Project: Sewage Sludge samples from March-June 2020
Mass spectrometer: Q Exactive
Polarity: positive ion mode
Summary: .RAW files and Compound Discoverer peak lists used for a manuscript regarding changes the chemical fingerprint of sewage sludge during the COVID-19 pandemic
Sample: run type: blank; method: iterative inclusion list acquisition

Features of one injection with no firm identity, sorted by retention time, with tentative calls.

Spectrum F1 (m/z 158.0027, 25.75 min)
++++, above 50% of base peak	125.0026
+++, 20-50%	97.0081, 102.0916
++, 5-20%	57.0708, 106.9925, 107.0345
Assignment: No confident formula. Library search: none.

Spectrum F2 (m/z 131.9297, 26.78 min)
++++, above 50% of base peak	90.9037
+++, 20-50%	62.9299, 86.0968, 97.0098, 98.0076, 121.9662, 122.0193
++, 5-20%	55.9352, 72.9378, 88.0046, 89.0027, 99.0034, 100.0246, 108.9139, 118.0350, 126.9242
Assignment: Likely iron adduct ion: FeC2H3NCl+. Estimated probability 0.97.

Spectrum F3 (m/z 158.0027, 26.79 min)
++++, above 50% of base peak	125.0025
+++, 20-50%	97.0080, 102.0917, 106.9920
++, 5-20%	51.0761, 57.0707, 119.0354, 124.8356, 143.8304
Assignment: No confident formula. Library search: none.

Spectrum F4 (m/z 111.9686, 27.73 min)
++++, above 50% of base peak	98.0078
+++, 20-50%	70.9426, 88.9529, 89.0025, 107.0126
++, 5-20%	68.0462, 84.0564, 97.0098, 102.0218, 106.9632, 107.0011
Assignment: Reads as inorganic or metal-containing ion. A better scan would help confirm this. Estimated probability 0.72.

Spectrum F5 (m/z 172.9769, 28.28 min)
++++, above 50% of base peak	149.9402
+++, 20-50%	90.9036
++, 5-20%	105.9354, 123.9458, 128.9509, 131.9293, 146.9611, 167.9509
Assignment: Reads as inorganic or metal-containing ion. Estimated probability 0.80.

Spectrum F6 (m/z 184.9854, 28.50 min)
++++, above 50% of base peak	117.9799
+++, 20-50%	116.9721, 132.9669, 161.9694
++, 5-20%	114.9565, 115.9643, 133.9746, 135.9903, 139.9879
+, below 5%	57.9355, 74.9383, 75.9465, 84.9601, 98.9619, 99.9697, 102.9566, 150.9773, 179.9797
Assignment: Reads as inorganic or metal-containing ion. Estimated probability 0.80.

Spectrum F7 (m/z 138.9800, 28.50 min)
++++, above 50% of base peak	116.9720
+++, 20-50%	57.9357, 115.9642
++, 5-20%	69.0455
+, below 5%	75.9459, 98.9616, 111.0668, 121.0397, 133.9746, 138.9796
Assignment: Reads as inorganic or metal-containing ion. Estimated probability 0.80.

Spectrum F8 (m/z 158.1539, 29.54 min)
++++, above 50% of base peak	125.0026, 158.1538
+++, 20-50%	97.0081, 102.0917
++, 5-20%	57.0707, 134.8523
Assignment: Likely formula C9H19NO ([M+H]+, ion C9H20NO+).

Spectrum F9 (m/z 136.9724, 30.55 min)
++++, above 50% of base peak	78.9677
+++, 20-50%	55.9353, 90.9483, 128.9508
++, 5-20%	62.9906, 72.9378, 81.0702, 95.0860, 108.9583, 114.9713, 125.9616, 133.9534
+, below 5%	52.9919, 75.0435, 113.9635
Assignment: Ion formula C3H5O2S2+; adduct and structure open. Possibly formed in the source.

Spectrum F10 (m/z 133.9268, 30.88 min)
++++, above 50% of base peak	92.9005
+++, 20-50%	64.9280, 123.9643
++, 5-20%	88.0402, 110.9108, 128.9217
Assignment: Reads as inorganic or metal-containing ion. Estimated probability 0.80.

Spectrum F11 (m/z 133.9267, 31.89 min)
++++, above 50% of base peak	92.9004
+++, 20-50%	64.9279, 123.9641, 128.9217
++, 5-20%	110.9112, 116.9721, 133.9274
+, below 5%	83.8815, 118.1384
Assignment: Reads as inorganic or metal-containing ion. Estimated probability 0.80.

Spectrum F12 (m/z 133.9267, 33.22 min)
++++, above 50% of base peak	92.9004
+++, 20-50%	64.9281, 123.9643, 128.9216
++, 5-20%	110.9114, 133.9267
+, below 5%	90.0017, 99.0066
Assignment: Reads as inorganic or metal-containing ion. Estimated probability 0.80.

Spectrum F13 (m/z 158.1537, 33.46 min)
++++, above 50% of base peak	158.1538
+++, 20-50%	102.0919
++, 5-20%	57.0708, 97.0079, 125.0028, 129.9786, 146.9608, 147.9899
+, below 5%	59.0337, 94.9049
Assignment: Likely formula C9H19NO ([M+H]+, ion C9H20NO+).

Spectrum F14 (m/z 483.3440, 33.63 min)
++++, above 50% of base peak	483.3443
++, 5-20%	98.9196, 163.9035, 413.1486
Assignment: Ion formula C29H48NaO4+; adduct and structure open. This ion alone may not settle the call.

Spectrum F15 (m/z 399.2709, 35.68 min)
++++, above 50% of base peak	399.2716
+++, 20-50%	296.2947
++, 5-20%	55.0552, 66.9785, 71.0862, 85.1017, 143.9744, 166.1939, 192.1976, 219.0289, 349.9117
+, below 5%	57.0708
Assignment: No confident formula. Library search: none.

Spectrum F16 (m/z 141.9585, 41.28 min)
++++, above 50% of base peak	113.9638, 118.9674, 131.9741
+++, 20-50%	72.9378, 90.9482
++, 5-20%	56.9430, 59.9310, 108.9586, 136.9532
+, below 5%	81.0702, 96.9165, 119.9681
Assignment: Reads as inorganic or metal-containing ion. Estimated probability 0.80.

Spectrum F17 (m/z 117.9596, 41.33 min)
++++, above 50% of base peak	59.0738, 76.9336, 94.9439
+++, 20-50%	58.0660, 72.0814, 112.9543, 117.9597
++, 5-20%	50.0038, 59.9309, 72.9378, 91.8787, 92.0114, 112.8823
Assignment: Reads as inorganic or metal-containing ion. Estimated probability 0.80.

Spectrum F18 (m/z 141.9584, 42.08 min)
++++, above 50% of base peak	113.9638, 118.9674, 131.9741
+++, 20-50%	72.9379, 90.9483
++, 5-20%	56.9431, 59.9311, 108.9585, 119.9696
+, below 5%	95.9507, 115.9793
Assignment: Reads as inorganic or metal-containing ion. Estimated probability 0.80.

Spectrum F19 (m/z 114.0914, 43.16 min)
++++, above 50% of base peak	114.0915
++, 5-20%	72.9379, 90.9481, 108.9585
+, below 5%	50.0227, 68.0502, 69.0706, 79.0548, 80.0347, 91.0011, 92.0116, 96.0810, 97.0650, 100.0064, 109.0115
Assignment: Best ion formula, uncertain: C6H12NO+.

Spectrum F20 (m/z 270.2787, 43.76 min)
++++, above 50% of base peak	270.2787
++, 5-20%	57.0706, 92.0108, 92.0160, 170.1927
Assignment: Best ion formula, uncertain: C17H36NO+.

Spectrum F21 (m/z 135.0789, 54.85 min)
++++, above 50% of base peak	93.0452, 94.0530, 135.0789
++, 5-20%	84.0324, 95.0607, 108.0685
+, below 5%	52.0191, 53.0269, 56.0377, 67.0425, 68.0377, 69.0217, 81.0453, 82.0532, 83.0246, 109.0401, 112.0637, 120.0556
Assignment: No confident formula. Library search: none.
